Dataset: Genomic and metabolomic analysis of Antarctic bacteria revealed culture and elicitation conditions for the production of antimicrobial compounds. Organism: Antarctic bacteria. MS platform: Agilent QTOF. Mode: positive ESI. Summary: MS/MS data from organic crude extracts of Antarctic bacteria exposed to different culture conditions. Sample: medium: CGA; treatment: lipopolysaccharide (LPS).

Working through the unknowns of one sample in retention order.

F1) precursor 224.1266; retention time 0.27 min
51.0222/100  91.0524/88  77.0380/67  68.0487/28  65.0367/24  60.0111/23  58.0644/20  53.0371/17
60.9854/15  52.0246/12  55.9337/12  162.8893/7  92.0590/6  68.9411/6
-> The ion is C12H18NO3+. A better scan would help confirm this.
Fragment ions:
  51.0222: C4H3+
  53.0371: C4H5+
  58.0644: C3H8N+
  68.0487: C4H6N+
  77.0380: C6H5+
  91.0524: C7H7+

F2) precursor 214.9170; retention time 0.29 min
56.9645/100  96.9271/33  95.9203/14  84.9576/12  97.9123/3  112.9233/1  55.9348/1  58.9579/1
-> Likely inorganic or metal-containing ion.

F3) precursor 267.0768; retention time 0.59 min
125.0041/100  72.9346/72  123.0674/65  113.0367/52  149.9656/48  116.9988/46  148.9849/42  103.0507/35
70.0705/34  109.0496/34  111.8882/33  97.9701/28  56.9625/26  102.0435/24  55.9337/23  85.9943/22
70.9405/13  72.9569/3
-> Tentative composition C15H11N2O3+. A better scan would help confirm this. Some main peaks are unassigned, so the spectrum may be mixed.

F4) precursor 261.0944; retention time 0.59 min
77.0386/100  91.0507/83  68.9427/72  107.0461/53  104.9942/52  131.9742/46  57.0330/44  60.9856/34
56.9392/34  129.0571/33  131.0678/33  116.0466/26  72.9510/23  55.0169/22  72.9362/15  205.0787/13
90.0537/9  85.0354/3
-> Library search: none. No confident formula. Low-mass fragments fit 90.0537 C3H8NO2+, 77.0386 C6H5+, 57.0330 C3H5O+, 55.0169 C3H3O+.

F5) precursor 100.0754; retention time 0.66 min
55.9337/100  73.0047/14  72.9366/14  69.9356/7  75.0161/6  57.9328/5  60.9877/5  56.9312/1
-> Tentative composition C5H10NO+. Some main peaks are unassigned, so the spectrum may be mixed.

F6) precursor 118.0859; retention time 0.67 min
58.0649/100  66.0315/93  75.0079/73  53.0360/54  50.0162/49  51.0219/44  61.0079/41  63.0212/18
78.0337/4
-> Tentative composition C5H12NO2+. Some main peaks are unassigned, so the spectrum may be mixed.

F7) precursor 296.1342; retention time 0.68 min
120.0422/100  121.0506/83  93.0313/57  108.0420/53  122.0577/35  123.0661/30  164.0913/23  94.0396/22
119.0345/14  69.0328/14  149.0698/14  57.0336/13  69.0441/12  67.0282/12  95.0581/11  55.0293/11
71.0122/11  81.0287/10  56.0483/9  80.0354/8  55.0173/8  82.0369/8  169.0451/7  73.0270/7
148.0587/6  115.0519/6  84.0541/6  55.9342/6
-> [M+H]+ of C12H17N5O4, probably N6,N6-Dimethyladenosine, CN(C)c1ncnc2c1ncn2C1OC(CO)C(O)C1O.
Candidates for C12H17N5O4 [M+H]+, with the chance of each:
  N6,N6-Dimethyladenosine, CN(C)c1ncnc2c1ncn2C1OC(CO)C(O)C1O 0.75
  other 0.25
Fragment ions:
  55.0173: C3H3O+
  55.0293: C2H3N2+
  56.0483: C3H6N+
  57.0336: C3H5O+
  67.0282: C3H3N2+
  69.0328: C4H5O+
  69.0441: C3H5N2+
  71.0122: C3H3O2+
  80.0354: CH6NO3+
  84.0541: C3H6N3+
  94.0396: C4H4N3+
  149.0698: C8H9N2O+

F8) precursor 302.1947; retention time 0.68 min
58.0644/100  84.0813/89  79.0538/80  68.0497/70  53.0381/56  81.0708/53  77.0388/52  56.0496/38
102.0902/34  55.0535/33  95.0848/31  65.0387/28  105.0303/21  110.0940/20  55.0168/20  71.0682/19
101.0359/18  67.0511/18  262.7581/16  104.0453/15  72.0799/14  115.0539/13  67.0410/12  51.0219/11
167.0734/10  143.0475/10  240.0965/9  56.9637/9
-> Likely formula C15H27NO5 ([M+H]+, ion C15H28NO5+).
Candidates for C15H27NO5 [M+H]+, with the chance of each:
  CC1(C)CC(OC(=O)CCC(=O)O)CC(C)(C)N1CCO 0.11
  CC1(C)CC(O)CC(C)(C)N1CCOC(=O)CCC(=O)O 0.04
  other 0.85
Fragment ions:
  51.0219: C4H3+
  53.0381: C4H5+
  55.0168: C3H3O+
  55.0535: C4H7+
  56.0496: C3H6N+
  58.0644: C3H8N+
  65.0387: C5H5+
  68.0497: C4H6N+
  72.0799: C4H10N+
  77.0388: C6H5+
  79.0538: C6H7+
  81.0708: C6H9+
  84.0813: C5H10N+
  95.0848: C7H11+
  102.0902: C5H12NO+
  115.0539: C9H7+
  143.0475: C10H7O+

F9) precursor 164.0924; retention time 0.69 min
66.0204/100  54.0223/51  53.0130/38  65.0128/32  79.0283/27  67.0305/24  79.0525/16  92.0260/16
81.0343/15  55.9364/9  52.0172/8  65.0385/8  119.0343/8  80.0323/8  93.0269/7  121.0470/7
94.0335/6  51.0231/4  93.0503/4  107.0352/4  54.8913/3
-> [M+H]+ of C7H9N5, probably 6-dimethylaminopurine, CN(C)c1ncnc2nc[nH]c12.
Candidates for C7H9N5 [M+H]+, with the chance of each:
  6-dimethylaminopurine, CN(C)c1ncnc2nc[nH]c12 0.85
  other 0.15
Fragment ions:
  52.0172: C3H2N+
  53.0130: C2HN2+
  65.0128: C3HN2+ loss of C4H9N3
  79.0283: C4H3N2+ loss of C3H7N3
  119.0343: C5H3N4+ loss of C2H7N

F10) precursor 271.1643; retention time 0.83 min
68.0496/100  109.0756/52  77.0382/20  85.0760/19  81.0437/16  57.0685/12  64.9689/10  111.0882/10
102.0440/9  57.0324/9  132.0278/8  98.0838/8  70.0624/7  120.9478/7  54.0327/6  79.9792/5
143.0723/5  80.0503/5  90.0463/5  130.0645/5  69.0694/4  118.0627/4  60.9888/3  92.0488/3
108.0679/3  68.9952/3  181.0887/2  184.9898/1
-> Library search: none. Formula candidates: C13H23N2O4+ 0.22. Low-mass fragments fit 85.0760 C4H9N2+, 68.0496 C4H6N+, 57.0685 C4H9+, 57.0324 C3H5O+, 54.0327 C3H4N+.

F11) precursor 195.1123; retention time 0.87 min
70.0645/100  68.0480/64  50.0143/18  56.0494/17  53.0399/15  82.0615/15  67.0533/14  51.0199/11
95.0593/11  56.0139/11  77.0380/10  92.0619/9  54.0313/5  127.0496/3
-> [M+H]+ of C10H14N2O2; a weak lead is O=C1C2CCCN2C(=O)C2CCCN12 or something close to it.
Candidates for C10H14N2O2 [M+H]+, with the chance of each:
  O=C1C2CCCN2C(=O)C2CCCN12 0.58
  C=CCC1NC(=O)C2CCCN2C1=O 0.04
  other 0.38
Fragment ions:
  53.0399: C4H5+
  56.0139: C2H2NO+
  56.0494: C3H6N+
  67.0533: C5H7+
  68.0480: C4H6N+
  70.0645: C4H8N+
  77.0380: C6H5+
  95.0593: C5H7N2+

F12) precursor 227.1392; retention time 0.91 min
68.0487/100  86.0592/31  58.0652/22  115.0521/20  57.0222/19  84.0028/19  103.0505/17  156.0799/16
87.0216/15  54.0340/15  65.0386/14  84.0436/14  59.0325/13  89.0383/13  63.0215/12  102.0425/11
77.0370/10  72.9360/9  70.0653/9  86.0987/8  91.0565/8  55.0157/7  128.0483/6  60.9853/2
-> [M+H]+ of C11H18N2O3; a weak lead is cyclo(L-Leu-L-4-Hyp), CC(C)CC1NC(=O)C2CC(O)CN2C1=O or something close to it. Class: Carboxylic acids and derivatives. A better scan would help confirm this.
Candidates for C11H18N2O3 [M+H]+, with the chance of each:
  cyclo(L-Leu-L-4-Hyp), CC(C)CC1NC(=O)C2CC(O)CN2C1=O 0.21
  CC(C)CC1NC(=O)C2C(O)CCN2C1=O 0.05
  CCC(C)C1NC(=O)C2CC(O)CN2C1=O 0.04
  CCC(C)C1NC(=O)C2C(O)CCN2C1=O 0.04
  other 0.66
Fragment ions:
  54.0340: C3H4N+
  58.0652: C3H8N+
  63.0215: C5H3+
  65.0386: C5H5+
  68.0487: C4H6N+
  70.0653: C4H8N+
  77.0370: C6H5+
  84.0436: C4H6NO+
  86.0592: C4H8NO+
  89.0383: C7H5+
  103.0505: C3H7N2O2+
  128.0483: C9H6N+ loss of C2H13NO3
  156.0799: C11H10N+ loss of H9NO3

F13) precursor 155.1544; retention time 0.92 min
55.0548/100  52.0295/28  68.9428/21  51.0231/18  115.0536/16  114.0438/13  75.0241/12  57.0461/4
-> Likely formula C9H18N2 ([M+H]+, ion C9H19N2+).
Fragment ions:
  51.0231: C4H3+
  55.0548: C4H7+

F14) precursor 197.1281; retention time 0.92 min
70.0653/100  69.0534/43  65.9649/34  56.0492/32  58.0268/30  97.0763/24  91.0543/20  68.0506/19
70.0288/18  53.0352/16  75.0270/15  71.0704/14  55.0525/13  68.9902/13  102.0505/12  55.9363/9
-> Likely formula C10H16N2O2 ([M+H]+, ion C10H17N2O2+).
Fragment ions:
  55.0525: C4H7+
  56.0492: C3H6N+
  68.0506: C4H6N+
  70.0288: C3H4NO+
  70.0653: C4H8N+
  91.0543: C7H7+
  97.0763: C5H9N2+

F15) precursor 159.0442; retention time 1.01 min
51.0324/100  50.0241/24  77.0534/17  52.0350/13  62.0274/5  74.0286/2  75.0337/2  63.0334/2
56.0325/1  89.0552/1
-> The ion is C10H7O2+. A better scan would help confirm this. Some main peaks are unassigned, so the spectrum may be mixed.

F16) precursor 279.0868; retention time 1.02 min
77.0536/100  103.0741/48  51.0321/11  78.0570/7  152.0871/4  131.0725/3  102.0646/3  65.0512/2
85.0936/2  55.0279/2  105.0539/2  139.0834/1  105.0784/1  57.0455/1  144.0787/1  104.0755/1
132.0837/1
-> Tentative composition C14H15O6+. A better scan would help confirm this. Some main peaks are unassigned, so the spectrum may be mixed.

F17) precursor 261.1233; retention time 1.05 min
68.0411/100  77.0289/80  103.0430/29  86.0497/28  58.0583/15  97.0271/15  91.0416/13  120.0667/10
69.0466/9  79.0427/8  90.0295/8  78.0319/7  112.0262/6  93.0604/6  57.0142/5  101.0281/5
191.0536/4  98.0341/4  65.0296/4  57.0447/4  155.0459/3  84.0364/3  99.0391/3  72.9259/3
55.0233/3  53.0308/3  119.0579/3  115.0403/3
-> Tentative composition C14H17N2O3+. A better scan would help confirm this. Some main peaks are unassigned, so the spectrum may be mixed.

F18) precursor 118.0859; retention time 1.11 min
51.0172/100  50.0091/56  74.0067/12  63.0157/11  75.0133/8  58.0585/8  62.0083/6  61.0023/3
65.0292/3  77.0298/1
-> The ion is C5H12NO2+. A better scan would help confirm this. Some main peaks are unassigned, so the spectrum may be mixed.

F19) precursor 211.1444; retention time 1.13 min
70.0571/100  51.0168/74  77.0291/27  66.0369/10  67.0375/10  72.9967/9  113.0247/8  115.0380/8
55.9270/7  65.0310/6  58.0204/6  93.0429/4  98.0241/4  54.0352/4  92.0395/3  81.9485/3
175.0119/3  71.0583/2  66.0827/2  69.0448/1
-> Tentative composition C11H19N2O2+. A better scan would help confirm this. Some main peaks are unassigned, so the spectrum may be mixed.
